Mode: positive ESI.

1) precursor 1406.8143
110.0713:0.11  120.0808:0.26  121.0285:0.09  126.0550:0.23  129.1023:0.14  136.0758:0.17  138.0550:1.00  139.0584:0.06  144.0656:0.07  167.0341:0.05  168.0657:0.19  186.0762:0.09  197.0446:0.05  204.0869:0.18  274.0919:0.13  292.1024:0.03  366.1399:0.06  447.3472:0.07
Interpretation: Ion formula probably C69H120N3O26+. Observed at 3113 s.
Peaks: 447.3472 C28H47O4+ | 366.1399 C14H24NO10+ | 274.0919 C11H16NO7+ | 204.0869 C8H14NO5+ | 197.0446 C9H9O5+ | 186.0762 C8H12NO4+ | 168.0657 C8H10NO3+ | 167.0341 C8H7O4+ | 144.0656 C6H10NO3+ | 136.0758 C8H10NO+ | 129.1023 C6H13N2O+ | 126.0550 C6H8NO2+ | 121.0285 C7H5O2+ | 120.0808 C8H10N+ | 110.0713 C5H8N3+

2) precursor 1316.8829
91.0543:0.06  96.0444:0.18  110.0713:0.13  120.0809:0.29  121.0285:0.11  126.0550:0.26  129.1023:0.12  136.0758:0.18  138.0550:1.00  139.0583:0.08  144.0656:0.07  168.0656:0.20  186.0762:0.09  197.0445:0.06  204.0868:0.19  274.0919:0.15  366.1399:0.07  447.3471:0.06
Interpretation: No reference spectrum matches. Formula: undetermined. By mass alone: 168.0656 C8H10NO3+, 144.0656 C6H10NO3+, 136.0758 C8H10NO+, 129.1023 C6H13N2O+, 126.0550 C6H8NO2+, 120.0809 C8H10N+, 110.0713 C5H8N3+, 96.0444 C5H6NO+, 91.0543 C7H7+. Often a marker: 136.0758 (tyrosine immonium), 120.0809 (phenylalanine immonium); isomers are possible. Observed at 3114 s.

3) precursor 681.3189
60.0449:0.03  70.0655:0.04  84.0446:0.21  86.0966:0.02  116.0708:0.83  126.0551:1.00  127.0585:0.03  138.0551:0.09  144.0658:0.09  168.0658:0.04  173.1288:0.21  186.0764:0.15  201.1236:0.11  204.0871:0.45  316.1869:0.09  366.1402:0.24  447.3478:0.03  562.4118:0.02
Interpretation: C28H49N4O15+; most likely C28H48N4O15 as [M+H]+. No structure assigned. Observed at 260 s.
Peaks: 366.1402 C14H24NO10+ | 316.1869 C14H26N3O5+ | 204.0871 C8H14NO5+ | 201.1236 C9H17N2O3+ | 186.0764 C8H12NO4+ | 173.1288 C8H17N2O2+ | 168.0658 C8H10NO3+ | 144.0658 C6H10NO3+ | 126.0551 C6H8NO2+ | 116.0708 C5H10NO2+ | 84.0446 C4H6NO+ | 70.0655 C4H8N+

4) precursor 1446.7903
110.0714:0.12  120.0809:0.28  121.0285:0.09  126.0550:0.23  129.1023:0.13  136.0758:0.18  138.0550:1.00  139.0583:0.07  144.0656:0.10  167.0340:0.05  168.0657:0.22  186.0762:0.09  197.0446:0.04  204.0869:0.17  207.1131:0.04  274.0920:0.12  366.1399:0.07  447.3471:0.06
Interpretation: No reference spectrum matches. Formula: undetermined. By mass alone: 168.0657 C8H10NO3+, 144.0656 C6H10NO3+, 136.0758 C8H10NO+, 129.1023 C6H13N2O+, 126.0550 C6H8NO2+, 120.0809 C8H10N+, 110.0714 C5H8N3+. Often a marker: 136.0758 (tyrosine immonium), 120.0809 (phenylalanine immonium); isomers are possible. Observed at 3123 s.

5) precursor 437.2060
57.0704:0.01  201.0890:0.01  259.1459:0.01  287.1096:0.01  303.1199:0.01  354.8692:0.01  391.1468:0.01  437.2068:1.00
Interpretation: Composition C18H39KO7P+; not identified further. This ion alone may not settle the call. Observed at 3373 s.

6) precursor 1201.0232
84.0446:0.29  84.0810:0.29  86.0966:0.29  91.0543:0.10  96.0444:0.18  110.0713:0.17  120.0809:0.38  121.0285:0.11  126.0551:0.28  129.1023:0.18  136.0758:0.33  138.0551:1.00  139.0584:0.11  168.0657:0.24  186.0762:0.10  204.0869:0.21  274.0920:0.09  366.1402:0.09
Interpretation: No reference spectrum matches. Formula: undetermined. By mass alone: 168.0657 C8H10NO3+, 136.0758 C8H10NO+, 129.1023 C6H13N2O+, 126.0551 C6H8NO2+, 120.0809 C8H10N+, 110.0713 C5H8N3+, 96.0444 C5H6NO+, 91.0543 C7H7+, 86.0966 C5H12N+, 84.0810 C5H10N+, 84.0446 C4H6NO+. Often a marker: 136.0758 (tyrosine immonium), 120.0809 (phenylalanine immonium), 110.0713 (histidine immonium); isomers are possible. Observed at 3076 s.

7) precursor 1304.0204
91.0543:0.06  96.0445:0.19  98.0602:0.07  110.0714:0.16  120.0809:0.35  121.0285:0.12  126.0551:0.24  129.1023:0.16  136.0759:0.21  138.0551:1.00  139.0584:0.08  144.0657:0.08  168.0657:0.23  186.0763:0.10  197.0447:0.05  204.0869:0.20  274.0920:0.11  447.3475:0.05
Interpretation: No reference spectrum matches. Formula: undetermined. By mass alone: 168.0657 C8H10NO3+, 144.0657 C6H10NO3+, 136.0759 C8H10NO+, 129.1023 C6H13N2O+, 126.0551 C6H8NO2+, 120.0809 C8H10N+, 110.0714 C5H8N3+, 98.0602 C5H8NO+, 96.0445 C5H6NO+, 91.0543 C7H7+. Often a marker: 136.0759 (tyrosine immonium), 120.0809 (phenylalanine immonium), 110.0714 (histidine immonium); isomers are possible. Observed at 3101 s.

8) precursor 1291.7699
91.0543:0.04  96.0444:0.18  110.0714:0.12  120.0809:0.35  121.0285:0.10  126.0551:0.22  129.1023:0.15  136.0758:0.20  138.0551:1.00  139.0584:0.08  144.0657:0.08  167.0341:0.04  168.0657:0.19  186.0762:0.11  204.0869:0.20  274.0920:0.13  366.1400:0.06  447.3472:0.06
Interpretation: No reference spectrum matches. Formula: undetermined. By mass alone: 168.0657 C8H10NO3+, 144.0657 C6H10NO3+, 136.0758 C8H10NO+, 129.1023 C6H13N2O+, 126.0551 C6H8NO2+, 120.0809 C8H10N+, 110.0714 C5H8N3+, 96.0444 C5H6NO+. Often a marker: 136.0758 (tyrosine immonium), 120.0809 (phenylalanine immonium); isomers are possible. Observed at 3106 s.

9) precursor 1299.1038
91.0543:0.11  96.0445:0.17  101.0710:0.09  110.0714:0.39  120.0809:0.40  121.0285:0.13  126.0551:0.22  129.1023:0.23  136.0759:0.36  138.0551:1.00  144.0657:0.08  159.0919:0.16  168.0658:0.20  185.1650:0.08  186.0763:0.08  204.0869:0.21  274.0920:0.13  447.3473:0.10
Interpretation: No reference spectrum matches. Formula: undetermined. By mass alone: 168.0658 C8H10NO3+, 159.0919 C10H11N2+, 144.0657 C6H10NO3+, 136.0759 C8H10NO+, 129.1023 C6H13N2O+, 126.0551 C6H8NO2+, 120.0809 C8H10N+, 110.0714 C5H8N3+, 101.0710 C4H9N2O+, 96.0445 C5H6NO+, 91.0543 C7H7+. Often a marker: 159.0919 (tryptophan immonium), 136.0759 (tyrosine immonium), 120.0809 (phenylalanine immonium); isomers are possible. Observed at 3130 s.

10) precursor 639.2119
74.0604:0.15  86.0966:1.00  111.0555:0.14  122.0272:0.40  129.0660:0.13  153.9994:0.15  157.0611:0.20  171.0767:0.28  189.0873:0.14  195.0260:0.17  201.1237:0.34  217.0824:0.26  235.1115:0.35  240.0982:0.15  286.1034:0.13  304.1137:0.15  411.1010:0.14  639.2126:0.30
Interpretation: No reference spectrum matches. Formula candidates: C29H29F2N8O7+ (score 0.46, explains 100%); C26H30F3N8O8+ (score 0.46, explains 100%); C31H35N4O9S+ (score 0.08, explains 96%). By mass alone: 171.0767 C7H11N2O3+, 157.0611 C6H9N2O3+, 129.0660 C5H9N2O2+, 111.0555 C5H7N2O+, 86.0966 C5H12N+, 74.0604 C3H8NO+. Often a marker: 86.0966 (leucine or isoleucine immonium); isomers are possible. Observed at 299 s.

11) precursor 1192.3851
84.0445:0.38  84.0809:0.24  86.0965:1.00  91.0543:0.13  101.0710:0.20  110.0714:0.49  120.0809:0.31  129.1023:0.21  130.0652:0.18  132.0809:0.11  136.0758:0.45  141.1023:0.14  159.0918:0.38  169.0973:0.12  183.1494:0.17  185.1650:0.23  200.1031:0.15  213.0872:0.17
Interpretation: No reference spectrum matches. Formula: undetermined. By mass alone: 169.0973 C8H13N2O2+, 159.0918 C10H11N2+, 141.1023 C7H13N2O+, 136.0758 C8H10NO+, 132.0809 C9H10N+, 130.0652 C9H8N+, 129.1023 C6H13N2O+, 120.0809 C8H10N+, 110.0714 C5H8N3+, 101.0710 C4H9N2O+, 91.0543 C7H7+, 86.0965 C5H12N+, 84.0809 C5H10N+, 84.0445 C4H6NO+. Often a marker: 159.0918 (tryptophan immonium), 136.0758 (tyrosine immonium), 130.0652 (indole methylene); isomers are possible. Observed at 3140 s.

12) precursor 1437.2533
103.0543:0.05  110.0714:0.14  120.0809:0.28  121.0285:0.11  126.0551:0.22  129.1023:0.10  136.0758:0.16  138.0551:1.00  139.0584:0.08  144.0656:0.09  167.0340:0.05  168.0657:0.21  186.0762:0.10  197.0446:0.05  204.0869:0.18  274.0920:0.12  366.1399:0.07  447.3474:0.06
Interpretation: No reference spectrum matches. Formula: undetermined. By mass alone: 168.0657 C8H10NO3+, 144.0656 C6H10NO3+, 136.0758 C8H10NO+, 129.1023 C6H13N2O+, 126.0551 C6H8NO2+, 120.0809 C8H10N+, 110.0714 C5H8N3+. Often a marker: 136.0758 (tyrosine immonium), 120.0809 (phenylalanine immonium); isomers are possible. Observed at 3170 s.

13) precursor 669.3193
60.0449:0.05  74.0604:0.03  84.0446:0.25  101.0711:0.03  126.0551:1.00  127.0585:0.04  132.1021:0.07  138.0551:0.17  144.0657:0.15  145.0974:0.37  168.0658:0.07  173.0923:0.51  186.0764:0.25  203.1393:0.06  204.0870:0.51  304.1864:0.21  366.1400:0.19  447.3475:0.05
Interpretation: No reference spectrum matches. Formula: undetermined. By mass alone: 173.0923 C7H13N2O3+, 168.0658 C8H10NO3+, 145.0974 C6H13N2O2+, 144.0657 C6H10NO3+, 132.1021 C6H14NO2+, 126.0551 C6H8NO2+, 84.0446 C4H6NO+. Often a marker: 84.0446 (glutamate or glutamine fragment); isomers are possible. Observed at 143 s.

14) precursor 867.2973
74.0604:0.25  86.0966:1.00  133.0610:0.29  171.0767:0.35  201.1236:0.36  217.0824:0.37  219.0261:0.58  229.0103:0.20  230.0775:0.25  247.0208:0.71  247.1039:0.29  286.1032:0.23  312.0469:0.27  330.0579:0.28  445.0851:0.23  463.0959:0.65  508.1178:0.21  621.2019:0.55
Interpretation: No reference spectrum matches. Formula: undetermined. By mass alone: 171.0767 C7H11N2O3+, 86.0966 C5H12N+, 74.0604 C3H8NO+. Often a marker: 86.0966 (leucine or isoleucine immonium); isomers are possible. Observed at 263 s.

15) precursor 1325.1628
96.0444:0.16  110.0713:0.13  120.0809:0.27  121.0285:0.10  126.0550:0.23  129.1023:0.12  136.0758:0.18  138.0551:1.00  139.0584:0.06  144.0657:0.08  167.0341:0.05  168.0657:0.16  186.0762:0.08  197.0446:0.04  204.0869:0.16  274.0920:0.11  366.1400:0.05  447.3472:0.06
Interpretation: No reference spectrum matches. Formula: undetermined. By mass alone: 168.0657 C8H10NO3+, 144.0657 C6H10NO3+, 136.0758 C8H10NO+, 129.1023 C6H13N2O+, 126.0550 C6H8NO2+, 120.0809 C8H10N+, 110.0713 C5H8N3+, 96.0444 C5H6NO+. Often a marker: 136.0758 (tyrosine immonium), 120.0809 (phenylalanine immonium); isomers are possible. Observed at 3116 s.

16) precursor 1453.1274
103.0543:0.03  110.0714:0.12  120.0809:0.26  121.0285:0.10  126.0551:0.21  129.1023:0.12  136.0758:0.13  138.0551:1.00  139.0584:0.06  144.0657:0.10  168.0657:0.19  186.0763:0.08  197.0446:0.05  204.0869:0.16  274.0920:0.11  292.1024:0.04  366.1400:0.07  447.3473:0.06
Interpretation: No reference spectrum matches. Formula: undetermined. By mass alone: 168.0657 C8H10NO3+, 144.0657 C6H10NO3+, 136.0758 C8H10NO+, 129.1023 C6H13N2O+, 126.0551 C6H8NO2+, 120.0809 C8H10N+, 110.0714 C5H8N3+. Often a marker: 120.0809 (phenylalanine immonium); isomers are possible. Observed at 3100 s.

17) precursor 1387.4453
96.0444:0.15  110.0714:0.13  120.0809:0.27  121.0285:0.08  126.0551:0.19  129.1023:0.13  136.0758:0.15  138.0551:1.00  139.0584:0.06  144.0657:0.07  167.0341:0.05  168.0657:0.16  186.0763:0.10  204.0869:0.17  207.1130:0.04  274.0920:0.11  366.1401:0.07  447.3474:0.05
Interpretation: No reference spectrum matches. Formula: undetermined. By mass alone: 168.0657 C8H10NO3+, 144.0657 C6H10NO3+, 136.0758 C8H10NO+, 129.1023 C6H13N2O+, 126.0551 C6H8NO2+, 120.0809 C8H10N+, 110.0714 C5H8N3+, 96.0444 C5H6NO+. Often a marker: 136.0758 (tyrosine immonium), 120.0809 (phenylalanine immonium); isomers are possible. Observed at 3081 s.

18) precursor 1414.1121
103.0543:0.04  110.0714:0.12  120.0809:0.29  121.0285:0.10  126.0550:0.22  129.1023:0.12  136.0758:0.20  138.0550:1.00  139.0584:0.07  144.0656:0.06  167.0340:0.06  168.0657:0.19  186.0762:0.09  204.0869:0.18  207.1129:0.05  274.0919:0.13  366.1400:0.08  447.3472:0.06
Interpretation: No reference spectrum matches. Formula: undetermined. By mass alone: 168.0657 C8H10NO3+, 144.0656 C6H10NO3+, 136.0758 C8H10NO+, 129.1023 C6H13N2O+, 126.0550 C6H8NO2+, 120.0809 C8H10N+, 110.0714 C5H8N3+. Often a marker: 136.0758 (tyrosine immonium), 120.0809 (phenylalanine immonium); isomers are possible. Observed at 3166 s.

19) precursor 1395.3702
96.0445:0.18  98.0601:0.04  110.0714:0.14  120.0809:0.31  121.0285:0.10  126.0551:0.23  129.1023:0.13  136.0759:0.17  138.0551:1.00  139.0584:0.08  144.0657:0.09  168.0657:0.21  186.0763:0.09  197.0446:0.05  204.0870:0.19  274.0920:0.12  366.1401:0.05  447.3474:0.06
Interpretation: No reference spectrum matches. Formula: undetermined. By mass alone: 168.0657 C8H10NO3+, 144.0657 C6H10NO3+, 136.0759 C8H10NO+, 129.1023 C6H13N2O+, 126.0551 C6H8NO2+, 120.0809 C8H10N+, 110.0714 C5H8N3+, 96.0445 C5H6NO+. Often a marker: 136.0759 (tyrosine immonium), 120.0809 (phenylalanine immonium); isomers are possible. Observed at 3100 s.

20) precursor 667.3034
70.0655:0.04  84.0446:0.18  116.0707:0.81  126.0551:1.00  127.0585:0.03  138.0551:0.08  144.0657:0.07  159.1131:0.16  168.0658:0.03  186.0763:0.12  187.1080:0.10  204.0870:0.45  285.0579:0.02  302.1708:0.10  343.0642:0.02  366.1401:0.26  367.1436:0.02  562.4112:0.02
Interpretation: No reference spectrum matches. Formula candidates: C27H47N4O15+ (score 0.10, explains 91%). By mass alone: 159.1131 C7H15N2O2+, 144.0657 C6H10NO3+, 126.0551 C6H8NO2+, 116.0707 C5H10NO2+, 84.0446 C4H6NO+. Often a marker: 84.0446 (glutamate or glutamine fragment); isomers are possible. Observed at 133 s.

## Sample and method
Sample origin: Micrurus alleni
MS platform: Q Exactive
Preparation in this study: Venom analysed by top-down LC-MS/MS on a Q Exactive, either native or after disulfide reduction.
Treatment: native (no reduction)
Material: venom
Dataset: Micrurus Top-down Venom Proteomics
